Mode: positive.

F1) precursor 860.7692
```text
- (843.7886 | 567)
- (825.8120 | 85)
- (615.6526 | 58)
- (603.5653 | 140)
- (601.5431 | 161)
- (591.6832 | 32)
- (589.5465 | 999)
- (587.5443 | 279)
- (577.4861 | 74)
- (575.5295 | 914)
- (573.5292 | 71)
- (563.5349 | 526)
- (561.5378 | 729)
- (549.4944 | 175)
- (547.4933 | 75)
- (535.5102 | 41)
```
Tentative composition C54H102NO6+. This scan alone may not settle the call. Retention time: 1657 s.

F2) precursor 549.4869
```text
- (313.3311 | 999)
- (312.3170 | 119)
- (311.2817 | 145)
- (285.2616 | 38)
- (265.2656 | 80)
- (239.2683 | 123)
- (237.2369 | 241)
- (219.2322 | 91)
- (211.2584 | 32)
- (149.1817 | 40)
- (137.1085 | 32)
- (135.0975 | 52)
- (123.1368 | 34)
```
Ion formula C35H65O4+; adduct and structure open. This scan alone may not settle the call. Retention time: 1645 s.

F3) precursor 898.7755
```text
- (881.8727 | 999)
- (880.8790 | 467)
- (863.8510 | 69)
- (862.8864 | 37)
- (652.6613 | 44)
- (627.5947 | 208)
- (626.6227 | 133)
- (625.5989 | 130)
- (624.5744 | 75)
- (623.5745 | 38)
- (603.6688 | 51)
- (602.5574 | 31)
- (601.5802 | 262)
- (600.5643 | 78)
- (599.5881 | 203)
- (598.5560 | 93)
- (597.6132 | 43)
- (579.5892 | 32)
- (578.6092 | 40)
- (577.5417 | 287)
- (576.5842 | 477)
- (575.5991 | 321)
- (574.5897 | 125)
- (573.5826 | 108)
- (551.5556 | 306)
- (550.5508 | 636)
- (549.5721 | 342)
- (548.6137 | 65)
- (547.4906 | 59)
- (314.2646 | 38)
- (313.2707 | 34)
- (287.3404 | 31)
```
Tentative composition C57H102NO6+. What was isolated is the M+2 isotope of that ion. Retention time: 1640 s.

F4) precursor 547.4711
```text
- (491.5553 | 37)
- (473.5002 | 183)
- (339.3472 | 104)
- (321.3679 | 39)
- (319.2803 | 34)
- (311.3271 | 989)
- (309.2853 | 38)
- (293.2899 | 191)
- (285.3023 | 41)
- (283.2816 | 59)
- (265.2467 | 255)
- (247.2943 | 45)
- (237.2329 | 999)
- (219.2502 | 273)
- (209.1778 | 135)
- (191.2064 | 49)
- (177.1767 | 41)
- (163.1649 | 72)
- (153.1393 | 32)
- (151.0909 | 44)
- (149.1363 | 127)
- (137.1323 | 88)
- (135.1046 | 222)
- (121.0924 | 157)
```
Ion formula C35H63O4+; adduct and structure open. This scan alone may not settle the call. Some main peaks are unassigned, so the spectrum may be mixed. Retention time: 1637 s.

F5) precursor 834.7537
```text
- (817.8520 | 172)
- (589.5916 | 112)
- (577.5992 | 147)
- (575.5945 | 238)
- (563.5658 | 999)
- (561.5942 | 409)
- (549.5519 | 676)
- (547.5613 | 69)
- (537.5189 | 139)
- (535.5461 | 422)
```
Ion formula C52H100NO6+; adduct and structure open. This scan alone may not settle the call. Retention time: 1655 s.

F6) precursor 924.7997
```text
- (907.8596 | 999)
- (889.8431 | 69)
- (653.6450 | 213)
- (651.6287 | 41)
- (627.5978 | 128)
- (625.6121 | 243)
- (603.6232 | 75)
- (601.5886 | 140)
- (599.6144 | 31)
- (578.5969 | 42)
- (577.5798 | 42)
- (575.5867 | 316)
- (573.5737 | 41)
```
Ion formula C59H106NO6+; adduct and structure open. This scan alone may not settle the call. Retention time: 1655 s.

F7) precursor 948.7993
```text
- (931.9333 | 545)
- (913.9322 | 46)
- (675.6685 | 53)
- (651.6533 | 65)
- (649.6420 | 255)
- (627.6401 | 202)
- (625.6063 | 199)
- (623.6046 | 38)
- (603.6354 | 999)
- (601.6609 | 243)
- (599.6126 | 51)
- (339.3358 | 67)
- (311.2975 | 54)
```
Tentative composition C61H106NO6+. This scan alone may not settle the call. Retention time: 1654 s.

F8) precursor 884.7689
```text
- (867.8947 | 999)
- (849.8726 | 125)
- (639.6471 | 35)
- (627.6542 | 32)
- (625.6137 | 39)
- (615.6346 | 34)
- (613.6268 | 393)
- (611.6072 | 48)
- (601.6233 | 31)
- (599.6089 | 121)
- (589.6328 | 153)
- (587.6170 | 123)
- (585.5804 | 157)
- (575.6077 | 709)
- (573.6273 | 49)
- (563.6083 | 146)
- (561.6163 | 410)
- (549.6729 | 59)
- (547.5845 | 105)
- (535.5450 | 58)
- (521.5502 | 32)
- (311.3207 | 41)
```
Tentative composition C56H102NO6+. Retention time: 1642 s.

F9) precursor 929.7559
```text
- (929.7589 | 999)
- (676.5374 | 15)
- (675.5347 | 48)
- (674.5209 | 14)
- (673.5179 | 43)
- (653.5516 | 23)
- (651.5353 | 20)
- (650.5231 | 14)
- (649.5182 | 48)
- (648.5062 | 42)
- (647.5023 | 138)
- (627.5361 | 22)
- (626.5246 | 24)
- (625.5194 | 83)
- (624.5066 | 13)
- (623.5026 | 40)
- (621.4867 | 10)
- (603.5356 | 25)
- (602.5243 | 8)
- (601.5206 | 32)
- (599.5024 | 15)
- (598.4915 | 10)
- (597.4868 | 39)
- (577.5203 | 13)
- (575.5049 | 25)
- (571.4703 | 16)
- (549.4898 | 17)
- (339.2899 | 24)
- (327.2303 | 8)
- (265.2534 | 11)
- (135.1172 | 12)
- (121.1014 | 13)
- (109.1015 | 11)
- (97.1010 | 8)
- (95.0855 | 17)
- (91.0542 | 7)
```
C59H102NaO6+; most likely C59H102O6 as [M+Na]+. No structure assigned. Estimated probability 0.71. Retention time: 1659 s.
Peak assignments: 929.7589 precursor; 673.5179 C43H70NaO4+; 653.5516 C43H73O4+; 627.5361 C41H71O4+; 603.5356 C39H71O4+; 601.5206 C39H69O4+; 577.5203 C37H69O4+; 575.5049 C37H67O4+; 571.4703 C35H64NaO4+; 549.4898 C35H65O4+; 339.2899 C21H39O3+; 327.2303 C20H32NaO2+; 265.2534 C18H33O+; 135.1172 C10H15+; 121.1014 C9H13+; 109.1015 C8H13+; 97.1010 C7H13+; 95.0855 C7H11+; 91.0542 C7H7+

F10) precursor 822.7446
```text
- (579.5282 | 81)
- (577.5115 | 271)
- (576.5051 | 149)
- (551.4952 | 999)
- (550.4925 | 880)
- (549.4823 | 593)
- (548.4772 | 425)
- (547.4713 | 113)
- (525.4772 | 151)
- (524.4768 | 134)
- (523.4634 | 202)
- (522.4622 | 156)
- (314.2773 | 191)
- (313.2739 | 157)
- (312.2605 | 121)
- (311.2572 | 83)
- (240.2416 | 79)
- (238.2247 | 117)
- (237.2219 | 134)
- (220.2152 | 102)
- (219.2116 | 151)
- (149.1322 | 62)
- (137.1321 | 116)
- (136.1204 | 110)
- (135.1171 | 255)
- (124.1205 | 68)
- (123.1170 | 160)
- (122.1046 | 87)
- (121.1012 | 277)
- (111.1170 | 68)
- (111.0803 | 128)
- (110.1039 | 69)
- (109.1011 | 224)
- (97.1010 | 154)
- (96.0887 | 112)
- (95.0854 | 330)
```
Tentative composition C51H98NO6+. What was isolated is the M+2 isotope of that ion. Retention time: 1645 s.

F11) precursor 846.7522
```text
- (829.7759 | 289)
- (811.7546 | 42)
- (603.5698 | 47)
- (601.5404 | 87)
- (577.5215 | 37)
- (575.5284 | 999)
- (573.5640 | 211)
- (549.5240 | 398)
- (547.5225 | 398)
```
Tentative composition C53H100NO6+. Estimated probability 0.73. Retention time: 1643 s.
Peak assignments: 603.5698 C40H75O3+; 601.5404 C36H73O6+; 575.5284 C37H69NO3+•; 549.5240 C36H69O3+

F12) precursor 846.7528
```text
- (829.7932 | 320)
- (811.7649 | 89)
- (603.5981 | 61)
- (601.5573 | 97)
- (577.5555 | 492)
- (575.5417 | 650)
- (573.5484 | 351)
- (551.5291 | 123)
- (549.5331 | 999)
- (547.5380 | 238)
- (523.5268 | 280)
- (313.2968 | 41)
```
Ion formula C53H100NO6+; adduct and structure open. This scan alone may not settle the call. Retention time: 1653 s.

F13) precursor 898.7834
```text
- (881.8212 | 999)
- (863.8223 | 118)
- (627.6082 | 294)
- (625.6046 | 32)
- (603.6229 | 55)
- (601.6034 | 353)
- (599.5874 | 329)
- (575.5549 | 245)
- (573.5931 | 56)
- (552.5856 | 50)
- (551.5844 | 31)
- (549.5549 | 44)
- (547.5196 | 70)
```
Tentative composition C57H104NO6+. This scan alone may not settle the call. Retention time: 1649 s.

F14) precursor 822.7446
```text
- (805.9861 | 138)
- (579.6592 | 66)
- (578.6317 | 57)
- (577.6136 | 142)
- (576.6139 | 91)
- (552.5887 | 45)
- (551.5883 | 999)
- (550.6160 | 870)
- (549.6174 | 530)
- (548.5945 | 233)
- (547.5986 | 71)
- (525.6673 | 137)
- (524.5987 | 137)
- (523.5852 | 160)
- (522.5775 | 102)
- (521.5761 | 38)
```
Tentative composition C51H98NO6+. What was isolated is the M+2 isotope of that ion. Retention time: 1646 s.

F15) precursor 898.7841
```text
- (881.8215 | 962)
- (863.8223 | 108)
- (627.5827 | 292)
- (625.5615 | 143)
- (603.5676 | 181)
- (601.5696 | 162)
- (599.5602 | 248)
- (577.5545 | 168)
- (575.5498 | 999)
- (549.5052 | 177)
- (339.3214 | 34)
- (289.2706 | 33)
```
Tentative composition C57H104NO6+. Retention time: 1657 s.

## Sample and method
Species: Homo sapiens
Instrument: LTQ Orbitrap Velos
Study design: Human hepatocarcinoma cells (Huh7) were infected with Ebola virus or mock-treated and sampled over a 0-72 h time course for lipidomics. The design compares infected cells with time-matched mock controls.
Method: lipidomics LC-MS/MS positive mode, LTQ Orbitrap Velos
Extract: chloroform/methanol lipid phase (MPLEx)
Material: hepatocarcinoma cell line cells
Treatment: mock infection (no virus)
Time: 24 h
Data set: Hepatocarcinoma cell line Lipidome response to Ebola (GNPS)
Keywords: omics, lipidomics, Ebola
